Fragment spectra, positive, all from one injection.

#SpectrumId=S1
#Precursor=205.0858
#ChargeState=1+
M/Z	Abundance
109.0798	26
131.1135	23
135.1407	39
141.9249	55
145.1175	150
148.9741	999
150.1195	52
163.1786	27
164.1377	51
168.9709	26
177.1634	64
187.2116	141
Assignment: Likely inorganic or metal-containing ion. This scan alone may not settle the call. RT = 464 s

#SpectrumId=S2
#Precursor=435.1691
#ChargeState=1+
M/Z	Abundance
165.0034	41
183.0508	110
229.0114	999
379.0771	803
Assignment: The ion is C19H33O7P2+. This scan alone may not settle the call. RT = 452 s

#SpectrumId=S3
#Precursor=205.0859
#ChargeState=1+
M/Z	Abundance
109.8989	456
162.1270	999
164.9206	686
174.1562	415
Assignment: Likely inorganic or metal-containing ion. This scan alone may not settle the call. RT = 444 s

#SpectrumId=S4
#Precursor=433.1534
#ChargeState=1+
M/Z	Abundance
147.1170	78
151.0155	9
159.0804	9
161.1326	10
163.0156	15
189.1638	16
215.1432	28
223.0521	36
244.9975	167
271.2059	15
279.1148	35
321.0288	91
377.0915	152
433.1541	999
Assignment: Formula candidates: C24H27NaO4P+ 0.12. Neutral losses: C4H8 to 377.0915. Small ions: 161.1326 C12H17+, 147.1170 C11H15+. RT = 454 s

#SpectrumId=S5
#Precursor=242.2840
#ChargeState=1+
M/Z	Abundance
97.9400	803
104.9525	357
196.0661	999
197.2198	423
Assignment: The ion is C16H36N+. RT = 451 s

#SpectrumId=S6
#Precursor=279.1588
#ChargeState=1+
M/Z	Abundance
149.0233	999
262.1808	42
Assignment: Likely formula C16H22O4 ([M+H]+, ion C16H23O4+). RT = 453 s.
Candidates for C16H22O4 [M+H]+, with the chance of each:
Dibutyl phthalate, CCCCOC(=O)c1ccccc1C(=O)OCCCC: 27%
Diisobutyl phthalate, CC(C)COC(=O)c1ccccc1C(=O)OCC(C)C: 7%
Octyl hydrogen phthalate, CCCCCCCCOC(=O)c1ccccc1C(=O)O: 5%
something else: 61%
Annotated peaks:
149.0233 = C8H5O3+

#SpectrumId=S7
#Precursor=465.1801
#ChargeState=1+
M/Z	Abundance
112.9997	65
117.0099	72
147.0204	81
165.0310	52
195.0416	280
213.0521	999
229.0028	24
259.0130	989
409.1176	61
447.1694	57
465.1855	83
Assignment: Formula candidates: C20H35O8P2+ 0.43. RT = 459 s

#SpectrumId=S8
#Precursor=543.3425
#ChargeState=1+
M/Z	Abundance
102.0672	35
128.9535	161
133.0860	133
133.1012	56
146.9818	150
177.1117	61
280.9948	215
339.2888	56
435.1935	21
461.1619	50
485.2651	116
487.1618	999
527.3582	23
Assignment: Small ions: 133.1012 C10H13+, 133.0860 C6H13O3+. RT = 448 s

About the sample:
Species: Homo sapiens
Acquired on: LTQ Orbitrap Velos
Material: cultured cells (lipid extract)
Method: positive ion mode lipidomics, LC-MS/MS
Time: 48 h post infection
Treatment: Zika virus infection
Strain: Huh7 cell line
Dataset: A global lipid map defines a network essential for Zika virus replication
Keywords: lipidomics, Zika virus
